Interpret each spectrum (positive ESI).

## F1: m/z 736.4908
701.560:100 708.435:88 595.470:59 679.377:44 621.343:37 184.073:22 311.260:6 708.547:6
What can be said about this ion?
Best ion formula, uncertain: C41H71NO8P+. Observed at 321 s.

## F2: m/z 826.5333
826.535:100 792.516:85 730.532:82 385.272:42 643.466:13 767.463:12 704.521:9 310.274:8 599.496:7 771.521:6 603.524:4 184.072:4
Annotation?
Best ion formula, uncertain: C46H78NNaO8P+. Another ion of the same compound would help confirm this. Observed at 330 s.
Peaks: 826.535 C46H78NNaO8P+ precursor; 767.463 C43H69NaO8P+ (C3H9N lost); 730.532 C45H74NNaO3P+ (CH4O5 lost); 310.274 C19H36NO2+

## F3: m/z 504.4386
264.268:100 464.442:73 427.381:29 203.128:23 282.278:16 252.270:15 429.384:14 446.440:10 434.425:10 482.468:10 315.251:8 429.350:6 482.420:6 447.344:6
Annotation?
Tentatively the lipid Cer 30:1;O2 (C30H59NO3, [M+Na]+). Observed at 328 s.
Peaks: 282.278 C18H36NO+; 264.268 C18H34N+; 252.270 C17H34N+

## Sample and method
Source: Mus musculus
Material: retinal tissue
Time: 1 year old
Genotype: Abca1/Abcg1 double knockout, cone specific
Data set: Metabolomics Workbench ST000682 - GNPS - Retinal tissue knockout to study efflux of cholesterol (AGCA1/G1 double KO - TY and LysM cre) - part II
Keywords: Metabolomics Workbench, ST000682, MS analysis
